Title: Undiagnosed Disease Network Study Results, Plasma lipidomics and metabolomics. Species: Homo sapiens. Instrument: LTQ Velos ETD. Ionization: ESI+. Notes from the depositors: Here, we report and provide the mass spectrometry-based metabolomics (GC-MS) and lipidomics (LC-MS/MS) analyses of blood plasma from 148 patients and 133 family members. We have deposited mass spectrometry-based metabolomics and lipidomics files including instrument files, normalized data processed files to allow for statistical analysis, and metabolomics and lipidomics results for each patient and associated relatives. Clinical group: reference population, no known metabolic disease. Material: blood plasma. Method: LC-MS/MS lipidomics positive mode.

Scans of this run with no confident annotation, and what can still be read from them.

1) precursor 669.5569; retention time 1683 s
95.0853 24
109.1011 25
135.1170 30
147.1170 57 C11H15+
149.1327 31
161.1326 56 C12H17+
175.1483 29
301.2141 999 C18H30NaO2+
302.2172 85
369.3520 136 C27H45+
370.3551 21
669.5588 677 C45H74NaO2+ (precursor)
-> A weak lead: CE 18:3, C45H74O2, [M+Na]+. Estimated probability 0.55.

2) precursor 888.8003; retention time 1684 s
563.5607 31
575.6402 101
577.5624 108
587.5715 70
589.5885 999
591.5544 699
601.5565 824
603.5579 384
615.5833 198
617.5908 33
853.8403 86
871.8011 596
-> Ion formula probably C56H106NO6+.

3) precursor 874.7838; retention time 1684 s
271.2597 23
289.2655 43
313.2808 42
551.5297 999
573.5035 46
575.5267 306 C34H71O6+
577.5391 411
579.5565 94
601.5342 466
603.5889 78
605.5437 44
839.8177 88
857.7592 265 C55H101O6+ (NH3 lost)
-> Ion formula probably C55H104NO6+. A better scan would help confirm this. Estimated probability 0.71.

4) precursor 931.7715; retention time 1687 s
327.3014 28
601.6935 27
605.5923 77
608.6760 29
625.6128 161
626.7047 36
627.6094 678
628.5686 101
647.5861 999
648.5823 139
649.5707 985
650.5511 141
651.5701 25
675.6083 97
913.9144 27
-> Composition C59H104NaO6+; not identified further. A better scan would help confirm this.

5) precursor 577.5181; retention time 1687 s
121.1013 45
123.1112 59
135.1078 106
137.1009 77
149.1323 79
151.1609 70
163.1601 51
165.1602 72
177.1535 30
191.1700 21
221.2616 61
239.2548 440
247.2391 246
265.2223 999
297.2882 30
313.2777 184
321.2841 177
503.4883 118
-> Ion formula probably C37H69O4+. Some main peaks are unassigned, so the spectrum may be mixed.

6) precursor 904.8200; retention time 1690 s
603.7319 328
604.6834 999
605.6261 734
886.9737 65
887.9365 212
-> Ion formula probably C57H108NO6+. The selected precursor is its M+2 isotope peak.

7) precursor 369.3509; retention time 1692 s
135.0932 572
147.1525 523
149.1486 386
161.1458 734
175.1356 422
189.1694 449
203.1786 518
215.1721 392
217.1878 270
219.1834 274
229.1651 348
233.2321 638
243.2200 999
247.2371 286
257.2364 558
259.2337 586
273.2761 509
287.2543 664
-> Composition C27H45+; not identified further. A better scan would help confirm this. Some main peaks are unassigned, so the spectrum may be mixed.

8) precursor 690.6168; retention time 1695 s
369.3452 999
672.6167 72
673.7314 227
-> Ion formula probably C47H80NO2+. Some main peaks are unassigned, so the spectrum may be mixed.

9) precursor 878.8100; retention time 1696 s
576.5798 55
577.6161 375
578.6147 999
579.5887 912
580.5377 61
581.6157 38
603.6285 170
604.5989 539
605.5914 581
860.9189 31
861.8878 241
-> Ion formula probably C55H106NO6+. The selected precursor is its M+2 isotope peak.

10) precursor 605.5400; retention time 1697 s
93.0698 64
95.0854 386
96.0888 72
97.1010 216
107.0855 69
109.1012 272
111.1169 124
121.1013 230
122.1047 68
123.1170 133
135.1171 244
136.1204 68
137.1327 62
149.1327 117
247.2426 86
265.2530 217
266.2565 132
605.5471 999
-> By mass alone: 149.1327 C11H17+, 137.1327 C10H17+, 135.1171 C10H15+, 123.1170 C9H15+, 121.1013 C9H13+, 111.1169 C8H15+, 109.1012 C8H13+, 107.0855 C8H11+, 97.1010 C7H13+, 95.0854 C7H11+, 93.0698 C7H9+. Tentative formulas, best first: C41H69N2O+ 0.18. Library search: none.

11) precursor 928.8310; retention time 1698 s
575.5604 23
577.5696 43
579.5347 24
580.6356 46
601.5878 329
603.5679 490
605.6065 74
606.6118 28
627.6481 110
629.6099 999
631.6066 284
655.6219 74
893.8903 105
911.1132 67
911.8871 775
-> Ion formula probably C59H110NO6+. A better scan would help confirm this.

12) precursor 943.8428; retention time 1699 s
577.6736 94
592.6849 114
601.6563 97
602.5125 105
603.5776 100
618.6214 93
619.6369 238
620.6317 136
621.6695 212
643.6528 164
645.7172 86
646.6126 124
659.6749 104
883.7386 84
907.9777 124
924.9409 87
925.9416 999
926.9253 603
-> Ion formula probably C59H111N2O6+. This ion alone may not settle the call.

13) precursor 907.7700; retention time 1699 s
597.5494 20
599.5913 46
601.5918 32
603.5494 98 C41H72NaO+
605.6216 42 C41H81O2+
623.6483 364
624.6137 35
625.5921 999
626.5159 82
627.5746 263
651.5981 81
-> C57H104NaO6+; most likely C57H104O6 as [M+Na]+. No structure assigned. A better scan would help confirm this. Estimated probability 0.91.

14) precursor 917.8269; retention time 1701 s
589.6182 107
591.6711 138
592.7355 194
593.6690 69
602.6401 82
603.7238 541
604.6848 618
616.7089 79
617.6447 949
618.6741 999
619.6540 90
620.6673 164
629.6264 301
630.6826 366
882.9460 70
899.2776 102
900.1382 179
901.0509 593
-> Ion formula probably C57H109N2O6+. This ion alone may not settle the call.

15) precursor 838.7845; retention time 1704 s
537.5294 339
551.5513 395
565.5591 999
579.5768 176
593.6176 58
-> Composition C52H104NO6+; not identified further. A better scan would help confirm this.

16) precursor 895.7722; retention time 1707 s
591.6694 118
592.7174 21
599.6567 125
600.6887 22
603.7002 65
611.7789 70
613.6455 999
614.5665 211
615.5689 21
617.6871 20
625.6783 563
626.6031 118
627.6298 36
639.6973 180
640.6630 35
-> Composition C56H104NaO6+; not identified further. A better scan would help confirm this.

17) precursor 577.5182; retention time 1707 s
123.1223 61
135.1182 100
137.1017 73
139.0541 25
149.1373 85
151.1678 60
221.2187 59
239.2616 456
247.2736 260
265.2514 999 C18H33O+
313.2905 796 C23H37+
314.2959 25
321.3241 146
341.4123 57
503.6046 121
521.5540 29
558.7047 26
559.5723 39
-> Ion formula probably C37H69O4+. Estimated probability 0.82.

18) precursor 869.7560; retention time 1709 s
563.5594 34
565.6052 107
573.5679 67
577.5759 88
585.5559 328 C38H74NaO2+
586.5852 111
587.5745 927
588.5607 37
591.6182 123
599.5602 832 C37H75O5+
600.4995 101
601.5789 83 C37H77O5+
605.6334 22
611.5712 43 C40H76NaO2+
612.5981 111
613.5818 999
614.5630 42
627.5930 171 C39H79O5+
-> Composition C54H102NaO6+; not identified further. Likely class: Glycerolipids. A better scan would help confirm this. Estimated probability 0.92.

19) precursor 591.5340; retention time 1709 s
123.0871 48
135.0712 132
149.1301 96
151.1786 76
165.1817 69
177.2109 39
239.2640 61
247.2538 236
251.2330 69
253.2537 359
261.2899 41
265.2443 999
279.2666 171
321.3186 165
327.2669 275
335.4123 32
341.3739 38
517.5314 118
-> Ion formula probably C38H71O4+.

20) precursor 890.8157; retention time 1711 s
577.6032 128
589.6636 65 C42H85+
591.5947 999
592.2661 23
593.5787 24
603.6109 479
605.6080 57
617.6142 137
873.8676 126
-> Ion formula probably C56H108NO6+. Estimated probability 0.75.

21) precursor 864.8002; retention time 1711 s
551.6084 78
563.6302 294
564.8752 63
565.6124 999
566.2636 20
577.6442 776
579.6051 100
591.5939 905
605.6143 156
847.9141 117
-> Ion formula probably C54H106NO6+.

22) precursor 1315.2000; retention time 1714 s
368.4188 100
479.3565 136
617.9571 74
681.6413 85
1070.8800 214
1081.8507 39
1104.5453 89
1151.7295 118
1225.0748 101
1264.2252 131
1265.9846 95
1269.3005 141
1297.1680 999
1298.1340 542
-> Composition C90H156NO4+; not identified further. This ion alone may not settle the call.

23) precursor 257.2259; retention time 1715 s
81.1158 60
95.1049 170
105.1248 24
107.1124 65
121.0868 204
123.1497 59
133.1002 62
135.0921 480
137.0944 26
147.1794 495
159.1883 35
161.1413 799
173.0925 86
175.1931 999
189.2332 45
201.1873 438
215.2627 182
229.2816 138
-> Composition C19H29+; not identified further. A better scan would help confirm this. Some main peaks are unassigned, so the spectrum may be mixed.

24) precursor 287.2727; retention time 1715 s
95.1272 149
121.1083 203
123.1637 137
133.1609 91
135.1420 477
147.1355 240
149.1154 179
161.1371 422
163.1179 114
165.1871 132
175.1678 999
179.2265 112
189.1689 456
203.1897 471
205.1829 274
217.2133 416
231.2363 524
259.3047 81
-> Composition C21H35+; not identified further. A better scan would help confirm this. Some main peaks are unassigned, so the spectrum may be mixed.

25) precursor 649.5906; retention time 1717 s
95.0854 100 C7H11+
109.1012 81 C8H13+
121.1013 50 C9H13+
123.1170 59 C9H15+
135.1171 61 C10H15+
149.1328 57 C11H17+
301.2894 52 C22H37+
319.2637 107 C21H35O2+
321.2793 94 C21H37O2+
327.3054 57 C24H39+
333.2793 115 C22H37O2+
341.3208 61 C25H41+
347.2951 72 C23H39O2+
361.3109 141 C24H41O2+
373.3109 125 C25H41O2+
387.3265 87 C26H43O2+
441.3738 82 C30H49O2+
649.5930 999 C45H77O2+ (precursor)
-> A weak lead: CE 18:2, C45H76O2, [M+H]+. Estimated probability 0.51.
